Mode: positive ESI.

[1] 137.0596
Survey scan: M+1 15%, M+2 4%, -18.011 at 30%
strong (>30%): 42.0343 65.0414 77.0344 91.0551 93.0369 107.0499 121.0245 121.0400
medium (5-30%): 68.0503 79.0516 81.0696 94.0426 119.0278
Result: Composition C8H9O2+; not identified further. May be an in-source fragment. Some main peaks are unassigned, so the spectrum may be mixed. Retention time: 46 s.

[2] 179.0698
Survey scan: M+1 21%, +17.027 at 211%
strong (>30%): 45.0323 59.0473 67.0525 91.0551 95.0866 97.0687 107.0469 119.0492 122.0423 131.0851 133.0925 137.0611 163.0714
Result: Composition C10H11O3+; not identified further. This ion alone may not settle the call. Retention time: 46 s.

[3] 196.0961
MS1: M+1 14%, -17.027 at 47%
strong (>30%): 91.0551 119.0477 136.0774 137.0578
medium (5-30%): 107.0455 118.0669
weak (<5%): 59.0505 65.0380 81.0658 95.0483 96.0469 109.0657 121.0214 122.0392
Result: Ion formula probably C10H14NO3+. This spectrum alone may not be enough to confirm it. Retention time: 46 s.
Fragment ions: m/z 65.0380 C5H5+ | m/z 91.0551 C7H7+ | m/z 109.0657 C7H9O+ loss of C3H5NO2 | m/z 119.0477 C8H7O+ loss of C2H7NO2

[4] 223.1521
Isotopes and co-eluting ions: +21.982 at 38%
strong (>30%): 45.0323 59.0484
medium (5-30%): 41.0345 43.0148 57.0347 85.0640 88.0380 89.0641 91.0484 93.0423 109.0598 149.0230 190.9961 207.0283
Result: Likely formula C10H22O5 ([M+H]+, ion C10H23O5+). Likely class: Organooxygen compounds. This scan alone may not settle the call. Retention time: 46 s.
Fragment ions: m/z 45.0323 C2H5O+ | m/z 57.0347 C3H5O+ | m/z 59.0484 C3H7O+ | m/z 85.0640 C5H9O+
Ranked candidates for C10H22O5 [M+H]+: Tetraglyme, COCCOCCOCCOCCOC, p=0.23 | COCCOCCCOCCOCCO (in silico), p=0.04 | CC(O)COC(C)COCCOCCO (in silico), p=0.03 | other, p=0.70

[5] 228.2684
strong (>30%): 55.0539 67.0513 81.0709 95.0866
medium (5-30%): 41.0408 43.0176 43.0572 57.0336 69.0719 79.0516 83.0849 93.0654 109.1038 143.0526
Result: Ion formula probably C15H34N+. This spectrum alone may not be enough to confirm it. The spectrum may be mixed. Retention time: 47 s.

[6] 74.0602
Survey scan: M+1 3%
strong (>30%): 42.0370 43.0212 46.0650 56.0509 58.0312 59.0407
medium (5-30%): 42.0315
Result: Ion formula probably C3H8NO+. Some main peaks are unassigned, so the spectrum may be mixed. Retention time: 47 s.

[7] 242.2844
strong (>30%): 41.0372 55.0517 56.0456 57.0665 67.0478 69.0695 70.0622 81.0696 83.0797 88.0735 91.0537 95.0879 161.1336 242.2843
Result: Ion formula probably C16H36N+. Some main peaks are unassigned, so the spectrum may be mixed. The spectrum may be mixed. Retention time: 48 s.

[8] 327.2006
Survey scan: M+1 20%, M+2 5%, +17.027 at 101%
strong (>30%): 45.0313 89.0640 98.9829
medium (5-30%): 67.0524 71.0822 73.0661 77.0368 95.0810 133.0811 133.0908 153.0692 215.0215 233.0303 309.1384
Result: Ion formula probably C14H31O8+. This scan alone may not settle the call. Some main peaks are unassigned, so the spectrum may be mixed. Retention time: 48 s.

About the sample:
Source: Homo sapiens
Acquired on: ABI Sciex 6600 TripleTOF
Study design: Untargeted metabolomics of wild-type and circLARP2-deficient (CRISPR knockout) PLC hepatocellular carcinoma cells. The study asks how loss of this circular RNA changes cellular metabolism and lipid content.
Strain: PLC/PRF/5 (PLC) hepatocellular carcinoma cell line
Genotype: circLARP2 knockout
Material: Cultured cells
This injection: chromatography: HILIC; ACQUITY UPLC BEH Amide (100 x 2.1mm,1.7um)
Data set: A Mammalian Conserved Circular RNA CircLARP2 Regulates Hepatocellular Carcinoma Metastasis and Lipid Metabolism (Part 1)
